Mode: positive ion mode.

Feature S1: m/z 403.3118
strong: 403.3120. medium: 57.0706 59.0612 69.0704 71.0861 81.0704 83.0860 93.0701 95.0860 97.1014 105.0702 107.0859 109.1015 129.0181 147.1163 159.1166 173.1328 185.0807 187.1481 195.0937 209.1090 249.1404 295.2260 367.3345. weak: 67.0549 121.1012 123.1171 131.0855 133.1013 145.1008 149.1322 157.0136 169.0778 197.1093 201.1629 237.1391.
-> Small ions: 109.1015 C8H13+, 95.0860 C7H11+, 81.0704 C6H9+. RT = 821 s

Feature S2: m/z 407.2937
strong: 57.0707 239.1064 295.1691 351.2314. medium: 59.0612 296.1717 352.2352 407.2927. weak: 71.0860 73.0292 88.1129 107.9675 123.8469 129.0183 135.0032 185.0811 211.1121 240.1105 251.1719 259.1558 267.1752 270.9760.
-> Mass differences fit C4H8 to 351.2314. Tentative composition C28H39O2+. (p = 0.71). RT = 833 s.
Possible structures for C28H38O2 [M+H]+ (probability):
  CC(C)(C)c1cc2c(c(-c3c(O)c(C(C)(C)C)cc4c3CCCC4)c1O)CCCC2: 26%
  CC(C)=CC1=CC(=C2C=C(C(C)(C)C)C(=O)C(C(C)(C)C)=C2)C=C(C(C)(C)C)C1=O: 5%
  CC(C)C1=CC(=C=C2C=C(C(C)(C)C)C(=O)C(C(C)(C)C)=C2)C=C(C(C)(C)C)C1=O (in silico): 3%
  other: 66%

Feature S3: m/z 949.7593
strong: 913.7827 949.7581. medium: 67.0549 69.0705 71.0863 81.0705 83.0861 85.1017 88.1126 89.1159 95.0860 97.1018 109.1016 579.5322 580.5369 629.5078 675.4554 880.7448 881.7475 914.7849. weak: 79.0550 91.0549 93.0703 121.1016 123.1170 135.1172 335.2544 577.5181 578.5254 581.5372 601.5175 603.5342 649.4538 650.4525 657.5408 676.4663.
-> Tentative composition C59H106KO6+. Another ion of the same compound would help confirm this. (p = 0.72). RT = 783 s

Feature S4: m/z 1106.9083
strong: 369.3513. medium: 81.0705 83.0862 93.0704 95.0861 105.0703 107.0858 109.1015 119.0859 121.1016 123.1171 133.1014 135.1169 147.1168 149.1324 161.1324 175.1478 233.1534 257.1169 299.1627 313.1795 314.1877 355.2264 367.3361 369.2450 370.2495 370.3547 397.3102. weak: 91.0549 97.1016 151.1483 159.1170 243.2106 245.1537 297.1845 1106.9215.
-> Small ions: 147.1168 C11H15+, 109.1015 C8H13+, 95.0861 C7H11+. RT = 826 s

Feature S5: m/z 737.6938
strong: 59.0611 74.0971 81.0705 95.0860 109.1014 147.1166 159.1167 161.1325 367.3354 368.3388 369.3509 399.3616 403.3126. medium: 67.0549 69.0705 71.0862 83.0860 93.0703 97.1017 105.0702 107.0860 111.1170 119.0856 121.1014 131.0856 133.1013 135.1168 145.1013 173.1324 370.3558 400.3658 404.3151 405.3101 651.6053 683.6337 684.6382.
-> Tentative composition C49H89N2O2+. Another ion of the same compound would help confirm this. (p = 0.62). RT = 815 s

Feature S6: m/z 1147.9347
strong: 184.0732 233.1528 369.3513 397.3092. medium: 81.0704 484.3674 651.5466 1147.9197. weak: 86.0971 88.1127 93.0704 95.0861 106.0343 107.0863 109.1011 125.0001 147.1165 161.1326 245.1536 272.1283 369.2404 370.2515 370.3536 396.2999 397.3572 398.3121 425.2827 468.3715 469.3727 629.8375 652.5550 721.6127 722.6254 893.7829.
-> Small ions: 88.1127 C5H14N+, 86.0971 C5H12N+, 81.0704 C6H9+. RT = 826 s

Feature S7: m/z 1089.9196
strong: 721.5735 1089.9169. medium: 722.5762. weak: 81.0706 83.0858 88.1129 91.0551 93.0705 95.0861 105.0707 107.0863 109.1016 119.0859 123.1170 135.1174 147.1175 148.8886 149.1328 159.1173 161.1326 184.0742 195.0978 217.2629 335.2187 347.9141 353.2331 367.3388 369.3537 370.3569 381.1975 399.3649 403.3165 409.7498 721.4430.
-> Small ions: 95.0861 C7H11+, 88.1129 C5H14N+. RT = 834 s

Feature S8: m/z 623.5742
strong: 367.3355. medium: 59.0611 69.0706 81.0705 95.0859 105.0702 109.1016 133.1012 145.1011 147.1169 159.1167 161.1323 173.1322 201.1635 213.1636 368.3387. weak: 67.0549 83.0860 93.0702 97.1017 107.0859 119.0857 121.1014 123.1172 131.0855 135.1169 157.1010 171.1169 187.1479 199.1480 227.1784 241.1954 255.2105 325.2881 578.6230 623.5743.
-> Tentative composition C43H75O2+. (p = 0.76). RT = 754 s.
Possible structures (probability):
  CCCCCCCCCCCCCCCC(=O)OC1CCC2(C)C(=CC=C3C2CCC2(C)C3CCC2C(C)CCCC(C)C)C1 as [M+H]+: 17%
  CCCCCCCCCCCCCCCC(=O)OC1CCC2(C)C3CCC4(C)C(C(C)CCCC(C)C)CCC4C3CC3OC32C1 as [M+H-H2O]+: 4%
  other: 79%

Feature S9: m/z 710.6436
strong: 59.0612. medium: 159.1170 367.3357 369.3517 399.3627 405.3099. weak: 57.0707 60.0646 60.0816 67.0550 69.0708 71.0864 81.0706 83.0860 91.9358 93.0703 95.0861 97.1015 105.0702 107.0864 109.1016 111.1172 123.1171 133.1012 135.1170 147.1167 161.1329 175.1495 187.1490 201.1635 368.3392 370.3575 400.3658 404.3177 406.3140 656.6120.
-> Ion formula C47H84NO3+; adduct and structure open. Much of the strong signal is not assigned to this ion. RT = 808 s

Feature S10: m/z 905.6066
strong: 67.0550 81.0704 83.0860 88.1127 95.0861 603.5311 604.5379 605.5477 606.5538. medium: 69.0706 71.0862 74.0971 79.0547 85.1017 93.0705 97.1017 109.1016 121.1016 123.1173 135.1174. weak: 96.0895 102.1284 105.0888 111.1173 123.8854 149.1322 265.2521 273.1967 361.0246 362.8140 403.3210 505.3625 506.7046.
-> Small ions: 95.0861 C7H11+, 88.1127 C5H14N+, 81.0704 C6H9+. RT = 878 s

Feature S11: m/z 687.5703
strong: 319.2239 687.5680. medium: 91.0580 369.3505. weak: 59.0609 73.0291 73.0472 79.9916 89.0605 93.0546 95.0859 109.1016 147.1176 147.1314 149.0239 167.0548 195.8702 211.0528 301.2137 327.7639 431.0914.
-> Likely the lipid CE 18:2;O (C45H76O3, [M+Na]+). (p = 0.76). RT = 862 s

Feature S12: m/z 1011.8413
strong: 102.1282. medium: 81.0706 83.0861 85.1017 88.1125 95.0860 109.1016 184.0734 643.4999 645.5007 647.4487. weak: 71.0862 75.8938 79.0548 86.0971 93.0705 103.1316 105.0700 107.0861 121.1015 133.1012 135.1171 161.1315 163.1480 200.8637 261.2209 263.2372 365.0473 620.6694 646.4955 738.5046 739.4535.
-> Small ions: 102.1282 C6H16N+, 88.1125 C5H14N+, 81.0706 C6H9+. RT = 786 s

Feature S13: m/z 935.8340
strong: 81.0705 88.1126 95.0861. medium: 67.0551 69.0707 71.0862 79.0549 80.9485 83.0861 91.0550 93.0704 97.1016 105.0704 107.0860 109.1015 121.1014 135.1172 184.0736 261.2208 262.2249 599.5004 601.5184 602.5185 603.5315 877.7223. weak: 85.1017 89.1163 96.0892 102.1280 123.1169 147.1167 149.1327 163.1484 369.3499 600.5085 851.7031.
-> Tentative composition C57H111N2O7+. Another ion of the same compound would help confirm this. (p = 0.67). RT = 764 s

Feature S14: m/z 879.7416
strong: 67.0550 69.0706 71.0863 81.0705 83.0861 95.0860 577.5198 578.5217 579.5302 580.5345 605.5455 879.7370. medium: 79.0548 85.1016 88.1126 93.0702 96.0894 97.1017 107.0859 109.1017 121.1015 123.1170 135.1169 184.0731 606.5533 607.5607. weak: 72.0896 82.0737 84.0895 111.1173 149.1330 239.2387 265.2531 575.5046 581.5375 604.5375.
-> Likely formula C55H100O6 ([M+Na]+, ion C55H100NaO6+). Likely class: Glycerolipids. A better scan would help confirm this. (p = 0.73). RT = 835 s

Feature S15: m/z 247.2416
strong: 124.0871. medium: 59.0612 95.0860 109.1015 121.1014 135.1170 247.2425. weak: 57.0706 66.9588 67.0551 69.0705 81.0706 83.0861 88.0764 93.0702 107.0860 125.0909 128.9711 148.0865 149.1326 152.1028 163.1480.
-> Ion formula C18H31+; adduct and structure open. A better scan would help confirm this. Much of the strong signal is not assigned to this ion. RT = 815 s

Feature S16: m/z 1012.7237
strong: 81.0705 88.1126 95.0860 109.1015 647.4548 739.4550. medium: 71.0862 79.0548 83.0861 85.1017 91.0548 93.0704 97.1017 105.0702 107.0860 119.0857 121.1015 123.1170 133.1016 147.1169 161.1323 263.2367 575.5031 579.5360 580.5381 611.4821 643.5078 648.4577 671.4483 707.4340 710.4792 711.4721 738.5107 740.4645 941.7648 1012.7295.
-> Small ions: 95.0860 C7H11+, 88.1126 C5H14N+, 81.0705 C6H9+. RT = 757 s

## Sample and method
Organism or sample type: Homo sapiens
Preparation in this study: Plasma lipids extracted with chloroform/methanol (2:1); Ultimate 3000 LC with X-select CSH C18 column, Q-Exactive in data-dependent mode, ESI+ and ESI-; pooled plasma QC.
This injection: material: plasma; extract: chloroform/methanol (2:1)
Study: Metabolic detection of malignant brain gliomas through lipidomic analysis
